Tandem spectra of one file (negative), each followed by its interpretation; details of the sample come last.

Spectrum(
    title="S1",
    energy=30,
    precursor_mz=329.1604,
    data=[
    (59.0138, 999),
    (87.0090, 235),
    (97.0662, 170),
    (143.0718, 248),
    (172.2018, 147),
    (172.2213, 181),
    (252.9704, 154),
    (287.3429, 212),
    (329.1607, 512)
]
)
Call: Ion formula probably C16H25O7-. A better scan would help confirm this. (p = 0.83). It comes off at 7.7 min.
Peak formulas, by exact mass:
329.1607 C16H25O7- (precursor)
143.0718 C7H11O3-
97.0662 C6H9O-
87.0090 C3H3O3-
59.0138 C2H3O2-

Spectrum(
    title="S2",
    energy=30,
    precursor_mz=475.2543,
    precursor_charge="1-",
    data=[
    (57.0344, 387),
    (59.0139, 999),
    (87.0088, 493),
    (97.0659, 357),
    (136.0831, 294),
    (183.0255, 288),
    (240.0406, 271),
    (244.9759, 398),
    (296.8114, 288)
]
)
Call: The ion is C23H39O10-. A better scan would help confirm this. (p = 0.92) The spectrum may be mixed. It comes off at 7.7 min.
Peak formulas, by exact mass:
97.0659 C6H9O-
87.0088 C3H3O3-
59.0139 C2H3O2-
57.0344 C3H5O-

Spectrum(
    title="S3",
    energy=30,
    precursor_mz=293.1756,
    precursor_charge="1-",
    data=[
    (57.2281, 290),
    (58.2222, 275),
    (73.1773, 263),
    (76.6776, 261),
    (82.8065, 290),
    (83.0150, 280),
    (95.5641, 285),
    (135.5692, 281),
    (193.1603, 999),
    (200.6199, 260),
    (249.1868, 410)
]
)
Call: Ion C17H25O4-, likely [M-H]- of C17H26O4; structure open. Much of the strong signal is not assigned to this ion. It comes off at 7.7 min.

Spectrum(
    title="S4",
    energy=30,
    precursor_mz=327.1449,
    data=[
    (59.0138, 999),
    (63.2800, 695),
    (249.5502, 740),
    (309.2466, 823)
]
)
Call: The ion is C16H23O7-. A better scan would help confirm this. The spectrum may be mixed. It comes off at 7.7 min.

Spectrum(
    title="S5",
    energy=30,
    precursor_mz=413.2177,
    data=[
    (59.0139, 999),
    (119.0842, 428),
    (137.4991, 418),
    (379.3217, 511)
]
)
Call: Ion formula probably C21H33O8-. Much of the strong signal is not assigned to this ion. The spectrum may be mixed. It comes off at 7.7 min.

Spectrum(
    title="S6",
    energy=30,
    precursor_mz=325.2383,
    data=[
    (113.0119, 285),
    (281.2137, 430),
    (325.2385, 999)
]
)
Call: Ion formula probably C19H33O4-. A better scan would help confirm this. The spectrum may be mixed. It comes off at 7.7 min.

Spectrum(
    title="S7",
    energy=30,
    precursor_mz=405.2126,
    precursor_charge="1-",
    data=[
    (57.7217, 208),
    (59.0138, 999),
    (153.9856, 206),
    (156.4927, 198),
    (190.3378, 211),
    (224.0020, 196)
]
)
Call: Ion formula probably C19H33O9-. Much of the strong signal is not assigned to this ion. The spectrum may be mixed. It comes off at 7.7 min.

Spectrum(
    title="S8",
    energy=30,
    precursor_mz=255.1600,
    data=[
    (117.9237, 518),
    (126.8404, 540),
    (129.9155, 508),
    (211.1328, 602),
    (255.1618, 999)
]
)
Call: Ion formula probably C14H23O4-. A better scan would help confirm this. The spectrum may be mixed. It comes off at 7.7 min.

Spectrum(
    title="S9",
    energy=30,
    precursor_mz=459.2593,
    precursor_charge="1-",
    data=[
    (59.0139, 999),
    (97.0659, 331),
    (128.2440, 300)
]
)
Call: Ion formula probably C23H39O9-. A better scan would help confirm this. (p = 0.86) The spectrum may be mixed. It comes off at 7.7 min.
Peak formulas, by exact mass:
97.0659 C6H9O-
59.0139 C2H3O2-

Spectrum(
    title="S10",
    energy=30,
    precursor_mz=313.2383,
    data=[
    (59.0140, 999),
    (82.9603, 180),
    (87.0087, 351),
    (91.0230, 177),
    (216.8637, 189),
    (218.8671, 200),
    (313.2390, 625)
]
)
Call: The ion is C18H33O4-. A better scan would help confirm this. (p = 0.96) The spectrum may be mixed. It comes off at 7.7 min.
Peak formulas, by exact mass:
313.2390 C18H33O4- (precursor)
87.0087 C3H3O3-
59.0140 C2H3O2-

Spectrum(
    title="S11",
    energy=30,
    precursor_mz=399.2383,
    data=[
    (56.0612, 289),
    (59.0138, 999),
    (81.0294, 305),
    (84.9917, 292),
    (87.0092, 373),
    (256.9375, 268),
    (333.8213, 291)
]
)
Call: Ion formula probably C21H35O7-. The spectrum may be mixed. It comes off at 7.7 min.

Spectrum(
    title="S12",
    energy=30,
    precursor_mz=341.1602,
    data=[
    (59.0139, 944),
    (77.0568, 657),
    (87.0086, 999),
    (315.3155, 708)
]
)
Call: Ion formula probably C17H25O7-. (p = 0.82) The spectrum may be mixed. It comes off at 7.7 min.
Peak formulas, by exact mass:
87.0086 C3H3O3-
59.0139 C2H3O2-

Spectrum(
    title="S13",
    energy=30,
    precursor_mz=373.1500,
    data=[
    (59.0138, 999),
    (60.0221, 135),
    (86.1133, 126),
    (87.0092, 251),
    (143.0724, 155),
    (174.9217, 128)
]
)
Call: Ion formula probably C17H25O9-. A better scan would help confirm this. (p = 0.88) The spectrum may be mixed. It comes off at 7.7 min.
Peak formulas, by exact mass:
87.0092 C3H3O3-
59.0138 C2H3O2-

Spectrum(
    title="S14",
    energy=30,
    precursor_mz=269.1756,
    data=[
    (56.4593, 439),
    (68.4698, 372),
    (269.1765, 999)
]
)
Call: The ion is C15H25O4-. A better scan would help confirm this. The spectrum may be mixed. It comes off at 7.7 min.

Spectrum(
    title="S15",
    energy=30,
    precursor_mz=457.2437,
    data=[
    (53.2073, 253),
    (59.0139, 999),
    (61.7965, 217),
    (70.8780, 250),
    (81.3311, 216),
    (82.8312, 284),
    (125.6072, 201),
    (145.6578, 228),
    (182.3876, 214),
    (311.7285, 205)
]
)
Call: Ion formula probably C23H37O9-. A better scan would help confirm this. Much of the strong signal is not assigned to this ion. The spectrum may be mixed. It comes off at 7.7 min.

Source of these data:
Mass spectrometer: Thermo Orbitrap ID-X Tribrid
Method: negative mode lipidomics, C18
Run type: pooled QC
Sample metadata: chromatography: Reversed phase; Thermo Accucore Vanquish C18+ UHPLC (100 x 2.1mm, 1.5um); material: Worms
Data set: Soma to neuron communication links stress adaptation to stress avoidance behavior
